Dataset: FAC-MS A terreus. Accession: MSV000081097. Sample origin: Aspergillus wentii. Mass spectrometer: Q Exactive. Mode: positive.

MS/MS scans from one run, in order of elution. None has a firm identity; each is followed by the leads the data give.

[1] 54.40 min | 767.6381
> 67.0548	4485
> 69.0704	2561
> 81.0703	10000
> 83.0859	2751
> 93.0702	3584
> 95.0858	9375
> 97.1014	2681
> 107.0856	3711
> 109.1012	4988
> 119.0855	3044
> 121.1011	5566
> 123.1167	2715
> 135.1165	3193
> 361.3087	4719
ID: Small ions: 135.1165 C10H15+, 123.1167 C9H15+, 121.1011 C9H13+, 119.0855 C9H11+, 109.1012 C8H13+, 107.0856 C8H11+, 97.1014 C7H13+, 95.0858 C7H11+, 93.0702 C7H9+. No confident formula. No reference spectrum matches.

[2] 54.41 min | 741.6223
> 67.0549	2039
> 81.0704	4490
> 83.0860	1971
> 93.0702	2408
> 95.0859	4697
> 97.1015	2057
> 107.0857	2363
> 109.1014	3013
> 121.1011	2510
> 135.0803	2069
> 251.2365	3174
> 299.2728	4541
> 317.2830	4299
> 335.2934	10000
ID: Small ions: 135.0803 C9H11O+, 121.1011 C9H13+, 109.1014 C8H13+, 107.0857 C8H11+, 97.1015 C7H13+, 95.0859 C7H11+, 93.0702 C7H9+. No confident formula. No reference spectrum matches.

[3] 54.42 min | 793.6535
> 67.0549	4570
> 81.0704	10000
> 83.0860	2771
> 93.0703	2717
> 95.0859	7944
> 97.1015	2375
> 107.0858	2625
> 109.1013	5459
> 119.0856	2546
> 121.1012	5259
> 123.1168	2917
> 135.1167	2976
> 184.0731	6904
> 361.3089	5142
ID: Small ions: 135.1167 C10H15+, 123.1168 C9H15+, 121.1012 C9H13+, 119.0856 C9H11+, 109.1013 C8H13+, 107.0858 C8H11+, 97.1015 C7H13+, 95.0859 C7H11+. No confident formula. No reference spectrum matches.

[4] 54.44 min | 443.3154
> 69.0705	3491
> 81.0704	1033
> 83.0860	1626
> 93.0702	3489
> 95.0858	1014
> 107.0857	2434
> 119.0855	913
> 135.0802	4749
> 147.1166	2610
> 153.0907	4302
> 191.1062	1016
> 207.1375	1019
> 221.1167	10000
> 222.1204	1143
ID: Small ions: 147.1166 C11H15+, 135.0802 C9H11O+, 119.0855 C9H11+, 107.0857 C8H11+, 95.0858 C7H11+, 93.0702 C7H9+. No confident formula. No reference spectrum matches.

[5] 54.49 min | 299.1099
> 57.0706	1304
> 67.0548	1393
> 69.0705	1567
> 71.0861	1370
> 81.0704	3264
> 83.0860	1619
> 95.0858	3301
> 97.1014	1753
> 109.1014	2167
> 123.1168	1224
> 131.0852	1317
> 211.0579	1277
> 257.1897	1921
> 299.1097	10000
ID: Small ions: 131.0852 C10H11+, 109.1014 C8H13+, 97.1014 C7H13+, 95.0858 C7H11+. No confident formula. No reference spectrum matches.

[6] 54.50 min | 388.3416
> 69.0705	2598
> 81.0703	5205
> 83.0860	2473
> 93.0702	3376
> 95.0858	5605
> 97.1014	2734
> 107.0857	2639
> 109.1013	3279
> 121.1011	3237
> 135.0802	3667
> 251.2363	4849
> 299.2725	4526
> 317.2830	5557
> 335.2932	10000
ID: Small ions: 135.0802 C9H11O+, 121.1011 C9H13+, 109.1013 C8H13+, 107.0857 C8H11+, 97.1014 C7H13+, 95.0858 C7H11+, 93.0702 C7H9+. No confident formula. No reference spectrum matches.

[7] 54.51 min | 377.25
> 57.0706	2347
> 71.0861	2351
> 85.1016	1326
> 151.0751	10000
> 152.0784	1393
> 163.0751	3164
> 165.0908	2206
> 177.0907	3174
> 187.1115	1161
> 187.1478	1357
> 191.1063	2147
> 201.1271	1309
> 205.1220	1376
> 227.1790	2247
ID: Small ions: 165.0908 C10H13O2+, 151.0751 C9H11O2+. No confident formula. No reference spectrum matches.

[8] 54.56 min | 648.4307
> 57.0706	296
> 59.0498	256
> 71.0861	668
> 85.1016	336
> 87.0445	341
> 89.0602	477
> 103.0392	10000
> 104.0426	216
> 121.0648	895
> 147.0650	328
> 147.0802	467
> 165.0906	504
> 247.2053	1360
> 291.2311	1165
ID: Small ions: 121.0648 C8H9O+, 103.0392 C4H7O3+. No confident formula. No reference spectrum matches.

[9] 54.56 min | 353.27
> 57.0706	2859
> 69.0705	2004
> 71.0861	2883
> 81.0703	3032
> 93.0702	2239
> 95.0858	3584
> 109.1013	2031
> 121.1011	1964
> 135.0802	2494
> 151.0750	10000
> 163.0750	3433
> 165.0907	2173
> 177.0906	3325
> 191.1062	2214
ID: Small ions: 135.0802 C9H11O+, 121.1011 C9H13+, 109.1013 C8H13+, 95.0858 C7H11+, 93.0702 C7H9+. No confident formula. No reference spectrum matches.

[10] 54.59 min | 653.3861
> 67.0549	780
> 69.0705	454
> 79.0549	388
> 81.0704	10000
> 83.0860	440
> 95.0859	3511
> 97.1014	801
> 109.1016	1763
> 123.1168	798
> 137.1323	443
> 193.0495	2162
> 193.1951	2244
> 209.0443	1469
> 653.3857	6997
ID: Small ions: 123.1168 C9H15+, 97.1014 C7H13+. No confident formula. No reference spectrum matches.

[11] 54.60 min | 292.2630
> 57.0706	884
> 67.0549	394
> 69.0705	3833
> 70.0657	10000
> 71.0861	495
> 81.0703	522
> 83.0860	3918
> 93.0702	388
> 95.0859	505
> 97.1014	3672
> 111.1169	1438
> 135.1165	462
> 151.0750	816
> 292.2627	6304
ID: Small ions: 111.1169 C8H15+, 97.1014 C7H13+, 95.0859 C7H11+. No confident formula. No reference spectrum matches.

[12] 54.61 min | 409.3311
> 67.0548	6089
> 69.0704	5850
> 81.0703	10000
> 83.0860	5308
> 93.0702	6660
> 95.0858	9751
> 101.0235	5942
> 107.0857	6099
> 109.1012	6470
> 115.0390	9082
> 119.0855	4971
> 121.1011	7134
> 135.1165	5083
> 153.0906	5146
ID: Small ions: 135.1165 C10H15+, 121.1011 C9H13+, 119.0855 C9H11+, 115.0390 C5H7O3+, 109.1012 C8H13+, 107.0857 C8H11+, 101.0235 C4H5O3+, 95.0858 C7H11+, 93.0702 C7H9+. No confident formula. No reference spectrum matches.

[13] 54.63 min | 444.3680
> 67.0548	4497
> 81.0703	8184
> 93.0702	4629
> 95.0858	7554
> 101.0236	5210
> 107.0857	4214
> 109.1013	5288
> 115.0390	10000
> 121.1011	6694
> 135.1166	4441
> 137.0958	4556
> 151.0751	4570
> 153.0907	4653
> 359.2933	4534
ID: Small ions: 153.0907 C9H13O2+, 151.0751 C9H11O2+, 137.0958 C9H13O+, 135.1166 C10H15+, 121.1011 C9H13+, 115.0390 C5H7O3+, 109.1013 C8H13+, 107.0857 C8H11+, 101.0236 C4H5O3+, 95.0858 C7H11+, 93.0702 C7H9+. No confident formula. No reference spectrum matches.

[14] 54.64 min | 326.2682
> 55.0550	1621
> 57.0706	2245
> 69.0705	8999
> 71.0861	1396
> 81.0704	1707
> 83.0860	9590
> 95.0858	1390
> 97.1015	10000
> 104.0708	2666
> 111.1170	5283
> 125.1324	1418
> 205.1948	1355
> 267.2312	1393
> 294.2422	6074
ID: Small ions: 125.1324 C9H17+, 111.1170 C8H15+, 104.0708 C4H10NO2+, 97.1015 C7H13+, 95.0858 C7H11+. No confident formula. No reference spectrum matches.

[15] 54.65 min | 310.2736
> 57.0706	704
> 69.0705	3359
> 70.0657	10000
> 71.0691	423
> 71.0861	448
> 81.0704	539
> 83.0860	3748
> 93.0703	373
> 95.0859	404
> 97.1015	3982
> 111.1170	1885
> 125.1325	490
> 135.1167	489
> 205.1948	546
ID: Small ions: 111.1170 C8H15+, 97.1015 C7H13+. No confident formula. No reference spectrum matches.

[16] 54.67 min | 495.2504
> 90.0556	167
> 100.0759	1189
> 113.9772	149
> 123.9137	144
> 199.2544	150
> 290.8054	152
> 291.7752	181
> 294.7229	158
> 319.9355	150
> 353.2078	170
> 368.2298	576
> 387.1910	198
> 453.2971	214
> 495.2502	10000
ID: Small ions: 100.0759 C5H10NO+. No confident formula. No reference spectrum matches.

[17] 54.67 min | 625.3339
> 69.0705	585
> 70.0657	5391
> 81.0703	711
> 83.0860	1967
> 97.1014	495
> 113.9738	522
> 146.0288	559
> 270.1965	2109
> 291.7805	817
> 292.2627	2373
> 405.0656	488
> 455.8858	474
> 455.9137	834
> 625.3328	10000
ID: Small ions: 97.1014 C7H13+. No confident formula. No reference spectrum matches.

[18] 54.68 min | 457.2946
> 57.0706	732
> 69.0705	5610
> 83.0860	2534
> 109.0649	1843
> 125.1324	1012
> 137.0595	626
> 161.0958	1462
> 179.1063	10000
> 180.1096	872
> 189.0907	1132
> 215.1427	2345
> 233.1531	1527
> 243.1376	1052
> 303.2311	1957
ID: Small ions: 137.0595 C8H9O2+, 125.1324 C9H17+, 109.0649 C7H9O+. No confident formula. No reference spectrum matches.

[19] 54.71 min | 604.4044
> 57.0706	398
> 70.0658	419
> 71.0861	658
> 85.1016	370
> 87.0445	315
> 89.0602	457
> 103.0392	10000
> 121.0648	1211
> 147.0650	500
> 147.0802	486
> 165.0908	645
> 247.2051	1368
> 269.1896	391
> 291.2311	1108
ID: Small ions: 165.0908 C10H13O2+, 121.0648 C8H9O+, 103.0392 C4H7O3+. No confident formula. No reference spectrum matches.

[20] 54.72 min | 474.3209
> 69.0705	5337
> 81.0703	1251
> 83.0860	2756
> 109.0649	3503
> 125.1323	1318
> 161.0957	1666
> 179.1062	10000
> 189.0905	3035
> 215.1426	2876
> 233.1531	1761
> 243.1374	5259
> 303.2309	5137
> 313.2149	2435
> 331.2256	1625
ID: Small ions: 125.1323 C9H17+, 109.0649 C7H9O+. No confident formula. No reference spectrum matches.

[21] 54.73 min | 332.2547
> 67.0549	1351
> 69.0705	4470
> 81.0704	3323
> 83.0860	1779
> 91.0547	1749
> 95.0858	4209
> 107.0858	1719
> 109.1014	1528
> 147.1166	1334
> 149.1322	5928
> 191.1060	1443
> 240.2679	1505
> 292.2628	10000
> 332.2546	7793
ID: Small ions: 149.1322 C11H17+, 109.1014 C8H13+, 107.0858 C8H11+, 95.0858 C7H11+. No confident formula. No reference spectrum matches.

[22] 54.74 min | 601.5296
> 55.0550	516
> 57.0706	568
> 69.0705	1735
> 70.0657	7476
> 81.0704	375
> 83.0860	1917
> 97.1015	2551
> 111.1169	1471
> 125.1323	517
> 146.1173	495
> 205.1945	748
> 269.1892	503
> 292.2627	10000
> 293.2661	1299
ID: Small ions: 125.1323 C9H17+, 111.1169 C8H15+, 97.1015 C7H13+. No confident formula. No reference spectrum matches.

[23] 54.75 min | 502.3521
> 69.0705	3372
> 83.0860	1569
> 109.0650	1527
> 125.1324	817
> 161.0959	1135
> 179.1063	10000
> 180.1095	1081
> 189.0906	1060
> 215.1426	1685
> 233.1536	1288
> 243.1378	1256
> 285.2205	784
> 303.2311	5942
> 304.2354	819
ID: Small ions: 125.1324 C9H17+, 109.0650 C7H9O+. No confident formula. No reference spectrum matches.

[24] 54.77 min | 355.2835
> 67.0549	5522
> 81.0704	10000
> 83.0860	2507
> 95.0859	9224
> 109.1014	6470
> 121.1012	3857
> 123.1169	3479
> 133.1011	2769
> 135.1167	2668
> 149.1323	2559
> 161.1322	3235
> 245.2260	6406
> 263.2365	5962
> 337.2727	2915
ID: Small ions: 149.1323 C11H17+, 135.1167 C10H15+, 133.1011 C10H13+, 123.1169 C9H15+, 121.1012 C9H13+, 109.1014 C8H13+, 95.0859 C7H11+. No confident formula. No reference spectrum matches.

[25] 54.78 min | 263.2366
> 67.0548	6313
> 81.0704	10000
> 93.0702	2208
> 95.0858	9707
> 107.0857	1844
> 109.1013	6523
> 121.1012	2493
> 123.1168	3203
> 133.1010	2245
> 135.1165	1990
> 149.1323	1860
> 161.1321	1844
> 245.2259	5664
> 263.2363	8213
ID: Small ions: 161.1321 C12H17+, 149.1323 C11H17+, 135.1165 C10H15+, 133.1010 C10H13+, 123.1168 C9H15+, 121.1012 C9H13+, 109.1013 C8H13+, 107.0857 C8H11+, 95.0858 C7H11+, 93.0702 C7H9+. No confident formula. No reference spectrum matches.

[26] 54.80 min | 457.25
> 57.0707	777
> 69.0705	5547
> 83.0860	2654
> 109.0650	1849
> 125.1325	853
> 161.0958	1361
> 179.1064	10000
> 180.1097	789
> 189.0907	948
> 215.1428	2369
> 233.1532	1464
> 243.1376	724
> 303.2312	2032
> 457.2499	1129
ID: Small ions: 125.1325 C9H17+, 109.0650 C7H9O+. No confident formula. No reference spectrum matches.

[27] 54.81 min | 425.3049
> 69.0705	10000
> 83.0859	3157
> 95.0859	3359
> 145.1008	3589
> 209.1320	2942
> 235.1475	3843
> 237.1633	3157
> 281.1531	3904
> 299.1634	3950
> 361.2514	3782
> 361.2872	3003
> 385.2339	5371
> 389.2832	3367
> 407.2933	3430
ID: Small ions: 145.1008 C11H13+, 95.0859 C7H11+. No confident formula. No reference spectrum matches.

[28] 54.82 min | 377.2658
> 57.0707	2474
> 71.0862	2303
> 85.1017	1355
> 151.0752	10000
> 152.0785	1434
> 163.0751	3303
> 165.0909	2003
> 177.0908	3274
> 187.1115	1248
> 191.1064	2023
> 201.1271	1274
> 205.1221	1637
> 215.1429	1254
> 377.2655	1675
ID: Small ions: 165.0909 C10H13O2+, 151.0752 C9H11O2+. No confident formula. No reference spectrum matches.

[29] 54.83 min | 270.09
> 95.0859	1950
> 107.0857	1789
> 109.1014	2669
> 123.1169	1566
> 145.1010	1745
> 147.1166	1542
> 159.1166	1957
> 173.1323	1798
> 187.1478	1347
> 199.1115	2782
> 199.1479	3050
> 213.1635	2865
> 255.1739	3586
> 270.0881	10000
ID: Small ions: 159.1166 C12H15+, 147.1166 C11H15+, 145.1010 C11H13+, 123.1169 C9H15+, 109.1014 C8H13+, 107.0857 C8H11+, 95.0859 C7H11+. No confident formula. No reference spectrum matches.
